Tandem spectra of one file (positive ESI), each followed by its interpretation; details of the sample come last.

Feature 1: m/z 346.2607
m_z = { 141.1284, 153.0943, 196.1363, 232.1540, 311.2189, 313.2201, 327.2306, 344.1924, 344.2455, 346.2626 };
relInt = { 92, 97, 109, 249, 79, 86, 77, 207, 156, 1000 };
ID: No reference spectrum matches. Formula: undetermined. Elutes at 253 s.

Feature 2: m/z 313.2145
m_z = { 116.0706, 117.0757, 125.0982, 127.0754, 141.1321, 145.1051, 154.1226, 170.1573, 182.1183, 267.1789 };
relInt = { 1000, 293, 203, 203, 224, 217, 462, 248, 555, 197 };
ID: Tentative composition C16H29N2O4+. A better scan would help confirm this. Elutes at 253 s.

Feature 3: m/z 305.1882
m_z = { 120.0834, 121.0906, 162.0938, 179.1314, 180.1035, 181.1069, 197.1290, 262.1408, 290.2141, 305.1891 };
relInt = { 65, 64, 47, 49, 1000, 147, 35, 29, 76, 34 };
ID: C17H25N2O3+; most likely C17H24N2O3 as [M+H]+. No structure assigned. A better scan would help confirm this. Elutes at 256 s.
Peaks:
  180.1035 C10H14NO2+
  305.1891 C17H25N2O3+ precursor

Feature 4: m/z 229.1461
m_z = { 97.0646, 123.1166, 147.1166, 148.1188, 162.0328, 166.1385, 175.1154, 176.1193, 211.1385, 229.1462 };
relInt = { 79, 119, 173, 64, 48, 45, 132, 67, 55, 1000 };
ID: Ion formula C12H21O4+; adduct and structure open. A better scan would help confirm this. Elutes at 257 s.

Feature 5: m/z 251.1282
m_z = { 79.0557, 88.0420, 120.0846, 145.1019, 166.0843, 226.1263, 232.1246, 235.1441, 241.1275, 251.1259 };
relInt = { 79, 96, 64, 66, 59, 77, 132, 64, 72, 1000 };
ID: Tentative composition C12H20NaO4+. Another ion of the same compound would help confirm this. Elutes at 258 s.

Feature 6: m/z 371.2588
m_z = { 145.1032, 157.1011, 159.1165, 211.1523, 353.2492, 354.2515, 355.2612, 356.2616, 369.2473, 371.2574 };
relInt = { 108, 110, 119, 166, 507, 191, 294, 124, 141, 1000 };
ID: Ion formula C24H35O3+; adduct and structure open. Possibly formed in the source. Elutes at 260 s.

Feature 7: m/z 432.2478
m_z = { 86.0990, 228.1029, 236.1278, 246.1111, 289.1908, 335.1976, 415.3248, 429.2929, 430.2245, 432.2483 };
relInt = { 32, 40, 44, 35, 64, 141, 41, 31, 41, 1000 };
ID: Tentative composition C21H35N3NaO5+. A better scan would help confirm this. Elutes at 264 s.
Peaks:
  228.1029 C14H14NO2+
  432.2483 C21H35N3NaO5+ precursor

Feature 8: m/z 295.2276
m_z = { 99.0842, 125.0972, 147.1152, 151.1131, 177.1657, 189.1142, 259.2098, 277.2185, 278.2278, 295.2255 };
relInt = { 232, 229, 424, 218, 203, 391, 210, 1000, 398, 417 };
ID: Ion formula C18H31O3+; adduct and structure open. Elutes at 265 s.

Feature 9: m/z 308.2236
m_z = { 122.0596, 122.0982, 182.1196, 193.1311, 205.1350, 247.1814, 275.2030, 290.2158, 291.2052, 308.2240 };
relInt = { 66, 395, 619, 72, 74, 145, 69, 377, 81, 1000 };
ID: C18H30NO3+; most likely C18H29NO3 as [M+H]+. No structure assigned. Elutes at 265 s.
Chance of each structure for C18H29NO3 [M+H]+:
  3-(1,3,5-trimethyl-4-octanoylpyrrol-2-yl)propanoic acid, CCCCCCCC(=O)c1c(C)c(CCC(=O)O)n(C)c1C: 21%
  O=C(O)CC1(CN2CC3(CCCCC3)CC2=O)CCCCC1: 11%
  something else: 68%
Peaks:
  122.0596 C7H8NO+
  122.0982 C8H12N+
  182.1196 C10H16NO2+
  308.2240 C18H30NO3+ precursor

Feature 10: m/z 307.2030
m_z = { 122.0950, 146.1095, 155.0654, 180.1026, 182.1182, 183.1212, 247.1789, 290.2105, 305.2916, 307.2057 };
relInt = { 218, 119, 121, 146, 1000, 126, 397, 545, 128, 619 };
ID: Tentative composition C17H27N2O3+. A better scan would help confirm this. Elutes at 266 s.

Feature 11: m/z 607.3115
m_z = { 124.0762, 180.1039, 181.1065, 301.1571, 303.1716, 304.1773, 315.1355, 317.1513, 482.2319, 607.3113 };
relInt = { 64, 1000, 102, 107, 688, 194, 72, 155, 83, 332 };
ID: C33H43N4O7+; most likely C33H42N4O7 as [M+H]+. No structure assigned. Likely class: Tetrapyrroles and derivatives. Elutes at 268 s.
Peaks:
  124.0762 C7H10NO+
  180.1039 C10H14NO2+
  301.1571 C17H21N2O3+
  303.1716 C17H23N2O3+
  315.1355 C17H19N2O4+
  317.1513 C17H21N2O4+
  607.3113 C33H43N4O7+ precursor

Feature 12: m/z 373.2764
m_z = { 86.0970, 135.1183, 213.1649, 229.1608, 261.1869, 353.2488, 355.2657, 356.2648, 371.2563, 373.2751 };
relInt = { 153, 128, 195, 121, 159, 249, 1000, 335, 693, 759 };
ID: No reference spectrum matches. Formula: undetermined. Neutral losses: H2O to 355.2657. Small ions: 135.1183 C10H15+, 86.0970 C5H12N+. Often a marker: 86.0970 (leucine or isoleucine immonium); isomers are possible. Elutes at 269 s.

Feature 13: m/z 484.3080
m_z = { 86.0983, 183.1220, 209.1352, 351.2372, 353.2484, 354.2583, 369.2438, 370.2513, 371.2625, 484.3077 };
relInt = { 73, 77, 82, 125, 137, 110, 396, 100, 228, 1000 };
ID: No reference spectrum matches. Tentative formulas, best first: C26H46NO5S+, score 0.40. Small ions: 86.0983 C5H12N+. Often a marker: 86.0983 (leucine or isoleucine immonium); isomers are possible. Elutes at 269 s.

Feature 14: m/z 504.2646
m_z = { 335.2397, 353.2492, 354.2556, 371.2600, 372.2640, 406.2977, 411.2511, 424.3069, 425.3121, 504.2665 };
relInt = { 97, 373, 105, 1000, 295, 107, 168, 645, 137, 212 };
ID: Tentative composition C24H42NO8S+. A better scan would help confirm this. Elutes at 271 s.

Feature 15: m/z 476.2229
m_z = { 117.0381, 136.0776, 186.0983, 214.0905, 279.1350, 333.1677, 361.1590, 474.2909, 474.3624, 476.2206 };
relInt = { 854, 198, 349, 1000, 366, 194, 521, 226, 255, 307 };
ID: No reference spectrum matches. Formula: undetermined. Small ions: 136.0776 C8H10NO+. Often a marker: 136.0776 (tyrosine immonium); isomers are possible. Elutes at 271 s.

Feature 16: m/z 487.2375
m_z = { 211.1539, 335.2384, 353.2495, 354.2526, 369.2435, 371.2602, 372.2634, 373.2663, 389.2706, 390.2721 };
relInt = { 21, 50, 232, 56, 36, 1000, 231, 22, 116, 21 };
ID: C24H39O8S+; most likely C24H38O8S as [M+H]+. No structure assigned. Likely class: Steroids and steroid derivatives. Elutes at 272 s.
Chance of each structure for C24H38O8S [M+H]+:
  CC(CCC(=O)O)C1CCC2C3C(OS(=O)(=O)O)CC4CC(=O)CCC4(C)C3CC(O)C12C: 32%
  CC(CCC(=O)O)C1CCC2C3C(O)CC4CC(=O)CCC4(C)C3CC(OS(=O)(=O)O)C12C (in silico): 4%
  CC(CCC(=O)O)C1CCC2C3C(O)C=C4CC(OS(=O)(=O)O)CCC4(C)C3CC(O)C12C (in silico): 3%
  something else: 61%
Peaks:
  371.2602 C21H39O3S+
  389.2706 C24H37O4+

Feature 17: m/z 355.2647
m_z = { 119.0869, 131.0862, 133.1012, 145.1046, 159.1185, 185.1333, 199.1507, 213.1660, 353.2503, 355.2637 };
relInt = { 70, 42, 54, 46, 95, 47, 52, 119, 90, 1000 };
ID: C24H35O2+; most likely C24H38O4 as [M+H-2H2O]+. No structure assigned. Elutes at 274 s.
Chance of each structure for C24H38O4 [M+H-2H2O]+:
  Apocholic acid, CC(CCC(=O)O)C1CCC2=C3CCC4CC(O)CCC4(C)C3CC(O)C21C: 29%
  7alpha,12alpha-Dihydroxy-5beta-chol-3-en-24-oic Acid, CC(CCC(=O)O)C1CCC2C3C(O)CC4C=CCCC4(C)C3CC(O)C12C: 5%
  something else: 66%
Peaks:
  119.0869 C9H11+
  131.0862 C10H11+
  133.1012 C10H13+
  159.1185 C12H15+
  185.1333 C14H17+
  199.1507 C15H19+
  213.1660 C16H21+
  355.2637 C24H35O2+ precursor

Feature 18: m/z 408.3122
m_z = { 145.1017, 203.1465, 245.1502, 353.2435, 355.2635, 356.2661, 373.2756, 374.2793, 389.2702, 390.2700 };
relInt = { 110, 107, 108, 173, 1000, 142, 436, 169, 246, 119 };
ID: [M+NH4]+ of C24H38O4; a weak lead is 7alpha-hydroxy-3-oxo-5beta-cholan-24-oate, CC(CCC(=O)O)C1CCC2C3C(O)CC4CC(=O)CCC4(C)C3CCC12C or something close to it. Likely class: Steroids and steroid derivatives. Elutes at 281 s.
Chance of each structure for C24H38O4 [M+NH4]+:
  3a,7k-chenodeoxy-cholic-acid, CC(CCC(=O)O)C1CCC2C3C(=O)CC4CC(O)CCC4(C)C3CCC12C: 26%
  7alpha-hydroxy-3-oxo-5beta-cholan-24-oate, CC(CCC(=O)O)C1CCC2C3C(O)CC4CC(=O)CCC4(C)C3CCC12C: 13%
  12alpha-hydroxy-3-oxo-5beta-cholan-24-oate, CC(CCC(=O)O)C1CCC2C3CCC4CC(=O)CCC4(C)C3CC(O)C12C: 4%
  something else: 57%
Peaks:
  145.1017 C11H13+
  355.2635 C24H35O2+
  373.2756 C24H37O3+

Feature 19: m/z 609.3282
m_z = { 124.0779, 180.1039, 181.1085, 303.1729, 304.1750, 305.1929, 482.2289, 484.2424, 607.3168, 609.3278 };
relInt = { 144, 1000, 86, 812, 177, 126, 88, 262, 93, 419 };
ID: C33H45N4O7+; most likely C33H44N4O7 as [M+H]+. No structure assigned. Elutes at 284 s.
Chance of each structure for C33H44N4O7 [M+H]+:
  CCC1=C(C)C(Cc2[nH]c(Cc3[nH]c(CC4NC(=O)C(C)=C4CCO)c(C)c3CCC(=O)O)c(CCC(=O)O)c2C)NC1=O: 30%
  CC=C1C(=O)NC(Cc2[nH]c(Cc3[nH]c(=CC4NC(=O)C(C)C4CC)c(=CO)c3CCC(=O)O)c(CCC(=O)O)c2C)C1C: 4%
  CCC1C(=O)NC(Cc2[nH]c(Cc3[nH]c(C=C4NC(=O)C(C)C4CC)c(C)c3CCC(=O)O)c(CCC(=O)O)c2C)C1=CO: 4%
  something else: 62%
Peaks:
  180.1039 C10H14NO2+
  303.1729 C17H23N2O3+
  305.1929 C22H25O+
  482.2289 C26H32N3O6+
  609.3278 C33H45N4O7+ precursor

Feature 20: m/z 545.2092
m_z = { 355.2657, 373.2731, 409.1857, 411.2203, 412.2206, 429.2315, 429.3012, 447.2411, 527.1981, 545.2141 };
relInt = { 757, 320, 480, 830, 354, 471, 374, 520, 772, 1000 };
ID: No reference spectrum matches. Tentative formulas, best first: C26H33N4O7S+, score 0.13. Neutral losses: H2O to 527.1981. Elutes at 284 s.

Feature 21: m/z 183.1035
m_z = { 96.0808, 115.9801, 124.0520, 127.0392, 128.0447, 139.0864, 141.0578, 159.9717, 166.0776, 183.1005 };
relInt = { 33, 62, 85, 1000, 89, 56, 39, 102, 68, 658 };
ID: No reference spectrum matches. Tentative formulas, best first: C10H15O3+, score 0.48. Elutes at 284 s.

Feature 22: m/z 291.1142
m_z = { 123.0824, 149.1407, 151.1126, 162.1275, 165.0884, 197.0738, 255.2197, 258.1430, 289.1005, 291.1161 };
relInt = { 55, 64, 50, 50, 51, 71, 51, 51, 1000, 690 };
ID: Tentative composition C18H15N2O2+. A better scan would help confirm this. Much of the strong signal is not assigned to this ion. Elutes at 287 s.

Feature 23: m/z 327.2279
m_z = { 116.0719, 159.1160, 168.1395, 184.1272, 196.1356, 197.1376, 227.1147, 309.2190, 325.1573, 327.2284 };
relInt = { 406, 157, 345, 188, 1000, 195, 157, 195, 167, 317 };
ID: C17H31N2O4+; most likely C17H30N2O4 as [M+H]+. No structure assigned. A better scan would help confirm this. Elutes at 292 s.
Peaks:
  116.0719 C5H10NO2+
  168.1395 C10H18NO+
  196.1356 C11H18NO2+
  309.2190 C17H29N2O3+
  327.2284 C17H31N2O4+ precursor

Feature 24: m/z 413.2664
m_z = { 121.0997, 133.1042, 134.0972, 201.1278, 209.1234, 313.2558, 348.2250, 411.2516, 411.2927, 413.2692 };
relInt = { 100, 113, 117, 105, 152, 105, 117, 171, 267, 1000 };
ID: Tentative composition C24H38NaO4+. A better scan would help confirm this. Elutes at 292 s.

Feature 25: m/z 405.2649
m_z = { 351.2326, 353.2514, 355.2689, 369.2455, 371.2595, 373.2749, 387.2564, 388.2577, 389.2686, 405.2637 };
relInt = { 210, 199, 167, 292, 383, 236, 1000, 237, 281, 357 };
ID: Ion formula C24H37O5+; adduct and structure open. Elutes at 293 s.

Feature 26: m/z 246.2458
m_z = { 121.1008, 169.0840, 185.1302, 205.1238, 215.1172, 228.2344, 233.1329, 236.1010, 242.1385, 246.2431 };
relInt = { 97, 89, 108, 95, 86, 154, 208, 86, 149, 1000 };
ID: Tentative composition C14H32NO2+. A better scan would help confirm this. Elutes at 293 s.

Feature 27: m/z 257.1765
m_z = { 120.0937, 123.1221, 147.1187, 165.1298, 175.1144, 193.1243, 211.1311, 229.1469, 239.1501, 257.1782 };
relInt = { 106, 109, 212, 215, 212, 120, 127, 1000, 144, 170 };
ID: Ion formula C14H25O4+; adduct and structure open. A better scan would help confirm this. Much of the strong signal is not assigned to this ion. Elutes at 296 s.

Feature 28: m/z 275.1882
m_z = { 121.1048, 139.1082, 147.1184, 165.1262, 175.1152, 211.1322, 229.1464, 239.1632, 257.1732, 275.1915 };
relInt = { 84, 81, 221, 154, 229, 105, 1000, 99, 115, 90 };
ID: C14H27O5+; most likely C14H26O5 as [M+H]+. No structure assigned. A better scan would help confirm this. Elutes at 297 s.
Chance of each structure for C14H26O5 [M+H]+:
  12-ethoxy-3-hydroxy-12-oxododecanoic acid, CCOC(=O)CCCCCCCCC(O)CC(=O)O: 15%
  dimethyl 2-(3-hydroxypropyl)nonanedioate, COC(=O)CCCCCCC(CCCO)C(=O)OC: 9%
  something else: 76%
Peaks:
  147.1184 C11H15+
  211.1322 C12H19O3+
  229.1464 C12H21O4+

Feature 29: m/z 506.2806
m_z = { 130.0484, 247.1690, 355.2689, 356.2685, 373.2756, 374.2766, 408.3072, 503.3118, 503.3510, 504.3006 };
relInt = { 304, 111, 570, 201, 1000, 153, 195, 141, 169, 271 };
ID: C24H44NO8S+; most likely C24H40O8S as [M+NH4]+. No structure assigned. Elutes at 300 s.

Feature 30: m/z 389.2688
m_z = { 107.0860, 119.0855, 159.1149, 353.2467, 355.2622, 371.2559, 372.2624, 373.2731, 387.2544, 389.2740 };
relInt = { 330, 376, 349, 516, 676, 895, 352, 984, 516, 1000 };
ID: Ion formula C24H37O4+; adduct and structure open. A better scan would help confirm this. Elutes at 301 s.

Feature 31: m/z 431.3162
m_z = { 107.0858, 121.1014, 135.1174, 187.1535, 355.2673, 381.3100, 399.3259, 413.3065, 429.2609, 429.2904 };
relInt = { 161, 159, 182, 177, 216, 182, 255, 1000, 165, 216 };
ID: Tentative composition C27H43O4+. Elutes at 301 s.
Peaks:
  107.0858 C8H11+
  121.1014 C9H13+
  135.1174 C10H15+
  355.2673 C24H35O2+
  413.3065 C27H41O3+

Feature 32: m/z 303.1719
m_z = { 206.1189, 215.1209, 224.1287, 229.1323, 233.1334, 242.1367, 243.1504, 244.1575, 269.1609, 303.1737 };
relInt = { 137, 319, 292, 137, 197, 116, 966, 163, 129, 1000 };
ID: C17H23N2O3+; most likely C17H22N2O3 as [M+H]+. No structure assigned. Elutes at 303 s.
Peaks:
  206.1189 C12H16NO2+
  215.1209 C13H15N2O+
  224.1287 C12H18NO3+
  243.1504 C15H19N2O+
  303.1737 C17H23N2O3+ precursor

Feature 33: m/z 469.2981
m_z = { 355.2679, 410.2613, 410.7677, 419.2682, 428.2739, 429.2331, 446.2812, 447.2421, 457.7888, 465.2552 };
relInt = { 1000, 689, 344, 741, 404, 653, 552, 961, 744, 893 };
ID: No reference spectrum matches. Formula: undetermined. Elutes at 305 s.

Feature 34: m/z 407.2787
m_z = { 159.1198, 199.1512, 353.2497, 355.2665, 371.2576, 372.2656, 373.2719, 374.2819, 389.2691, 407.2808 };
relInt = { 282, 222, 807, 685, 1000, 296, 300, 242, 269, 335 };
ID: Tentative composition C24H39O5+. Elutes at 307 s.

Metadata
Species: Mus musculus
Mass spectrometer: maXis
Preparation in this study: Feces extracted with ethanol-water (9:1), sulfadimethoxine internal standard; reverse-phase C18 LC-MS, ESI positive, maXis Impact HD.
Sample: treatment: high-fat diet; time: 11 months; strain: C57Bl/6; genotype: Cd8a knockout; method: reverse phase C18, ESI positive, maXis Impact HD; health: obese, CD8KO; material: feces; antibiotics: none; extract: ethanol-water (9:1)
Title: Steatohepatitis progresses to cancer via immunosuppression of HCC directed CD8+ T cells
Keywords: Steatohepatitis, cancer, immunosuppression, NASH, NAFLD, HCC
